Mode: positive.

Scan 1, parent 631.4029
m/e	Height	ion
87.917	5
129.053	6
169.088	17
187.096	23	C9H15O4+
227.124	13
241.217	100	C15H29O2+
242.218	6
245.139	34	C12H21O5+
246.142	9
272.957	5
373.099	5
373.190	10
427.298	20
428.315	9
431.235	12
613.400	18
614.401	15
629.282	5
Likely formula C33H58O11 ([M+H]+, ion C33H59O11+). Another ion of the same compound would help confirm this. Estimated probability 0.78. Observed at 10.0 min.

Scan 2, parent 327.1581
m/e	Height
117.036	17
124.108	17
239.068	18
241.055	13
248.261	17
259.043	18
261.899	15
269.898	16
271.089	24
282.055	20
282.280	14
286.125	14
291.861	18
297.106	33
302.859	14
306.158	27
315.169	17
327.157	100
The ion is C20H23O4+. A better scan would help confirm this. Some main peaks are unassigned, so the spectrum may be mixed. Observed at 9.7 min.

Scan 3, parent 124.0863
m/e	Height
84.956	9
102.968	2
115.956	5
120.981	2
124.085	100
Ion formula probably C6H10N3+. A better scan would help confirm this. Observed at 9.8 min.

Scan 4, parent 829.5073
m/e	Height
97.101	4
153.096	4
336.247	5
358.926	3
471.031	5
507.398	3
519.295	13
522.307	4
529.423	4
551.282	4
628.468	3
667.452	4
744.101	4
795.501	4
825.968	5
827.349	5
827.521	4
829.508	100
Neutral losses: C6H10O5 to 667.452. Fragments with one fitting formula: 97.101 C7H13+. Observed at 9.8 min.

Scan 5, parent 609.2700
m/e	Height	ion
475.201	4
476.224	3	C32H30NO3+
477.230	6	C30H29N4O2+
486.221	4	C32H28N3O2+
499.208	3	C31H31O6+
504.248	3	C29H34N3O5+
505.216	2	C32H29N2O4+
515.248	3	C33H31N4O2+
521.242	2
531.237	8	C33H31N4O3+
532.243	3
549.248	3	C33H33N4O4+
550.246	5
559.235	10	C34H31N4O4+
560.241	4
591.258	20	C35H35N4O5+
592.264	6
609.270	100
Ion formula probably C35H37N4O6+. Likely class: Tetrapyrroles and derivatives. Estimated probability 0.60. Observed at 9.6 min.

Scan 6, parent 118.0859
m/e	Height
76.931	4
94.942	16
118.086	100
The ion is C5H12NO2+. A better scan would help confirm this. Observed at 10.1 min.

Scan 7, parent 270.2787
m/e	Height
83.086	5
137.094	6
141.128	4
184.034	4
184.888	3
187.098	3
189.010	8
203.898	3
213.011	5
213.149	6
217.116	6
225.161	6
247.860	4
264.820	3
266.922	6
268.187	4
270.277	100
Ion formula probably C17H36NO+. A better scan would help confirm this. Observed at 10.1 min.

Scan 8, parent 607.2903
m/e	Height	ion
418.217	2	C30H28NO+
419.177	2
431.184	3
432.192	1
432.218	2	C27H30NO4+
433.199	1
434.239	2
447.219	8
460.223	3
461.234	5	C30H29N4O+
462.241	3
505.226	1	C31H29N4O3+
519.241	3	C32H31N4O3+
533.253	12	C33H33N4O3+
534.251	4
535.276	9
536.273	2
607.291	100	C36H39N4O5+ (precursor)
Likely formula C36H38N4O5 ([M+H]+, ion C36H39N4O5+). Estimated probability 0.78. Observed at 10.2 min.

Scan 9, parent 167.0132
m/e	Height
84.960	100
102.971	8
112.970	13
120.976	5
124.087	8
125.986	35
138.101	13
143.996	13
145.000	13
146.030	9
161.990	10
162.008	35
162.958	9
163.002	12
Reads as manganese adduct ion (MnC6H10NO+). Estimated probability 0.63. Observed at 10.2 min.

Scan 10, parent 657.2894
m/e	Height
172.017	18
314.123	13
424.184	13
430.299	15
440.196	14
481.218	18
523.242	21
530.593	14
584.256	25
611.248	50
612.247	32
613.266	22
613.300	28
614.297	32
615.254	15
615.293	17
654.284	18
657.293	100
Neutral losses: CO2 to 613.300, C2H6O to 611.248. Observed at 9.9 min.

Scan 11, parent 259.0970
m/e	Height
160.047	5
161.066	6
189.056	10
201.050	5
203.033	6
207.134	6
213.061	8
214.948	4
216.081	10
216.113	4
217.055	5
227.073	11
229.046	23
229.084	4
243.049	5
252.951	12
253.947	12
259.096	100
Ion formula probably C15H15O4+. Observed at 9.6 min.

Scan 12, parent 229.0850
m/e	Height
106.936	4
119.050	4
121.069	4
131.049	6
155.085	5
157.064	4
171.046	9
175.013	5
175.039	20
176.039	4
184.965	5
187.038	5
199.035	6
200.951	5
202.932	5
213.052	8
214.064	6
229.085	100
Ion formula probably C14H13O3+. Observed at 9.8 min.

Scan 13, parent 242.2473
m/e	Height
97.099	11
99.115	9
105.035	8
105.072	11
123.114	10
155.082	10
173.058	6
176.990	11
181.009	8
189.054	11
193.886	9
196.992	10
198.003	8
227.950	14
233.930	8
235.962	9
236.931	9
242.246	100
Ion formula probably C15H32NO+. A better scan would help confirm this. Observed at 9.9 min.

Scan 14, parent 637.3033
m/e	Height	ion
147.115	6
239.047	2
252.871	2
296.108	2
337.023	13
392.129	2
393.087	7
476.209	2
520.788	2
525.178	5	C15H30N6NaO13+
572.755	2
581.243	31	C19H38N6NaO13+
582.183	2
582.252	10
596.748	2
598.966	2
635.289	4
637.305	100	C23H46N6NaO13+ (precursor)
Ion formula probably C23H46N6NaO13+. A better scan would help confirm this. Estimated probability 0.72. Observed at 10.0 min.

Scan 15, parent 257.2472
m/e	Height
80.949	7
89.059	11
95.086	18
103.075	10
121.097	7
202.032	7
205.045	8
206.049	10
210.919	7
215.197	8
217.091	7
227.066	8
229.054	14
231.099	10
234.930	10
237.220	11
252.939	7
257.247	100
Ion formula probably C16H33O2+. Observed at 10.1 min.

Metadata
Source: Citrus sinensis
Mass spectrometer: maXis 4G
Preparation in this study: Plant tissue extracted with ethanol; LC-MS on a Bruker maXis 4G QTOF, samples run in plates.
Strain: Ruby Red
Material: Leaf
Genotype: rootstock: 897 (Cleo x Flying Dragon Trifoliate)
Hlb disease rating: 4.5
Health: Sick
Dataset: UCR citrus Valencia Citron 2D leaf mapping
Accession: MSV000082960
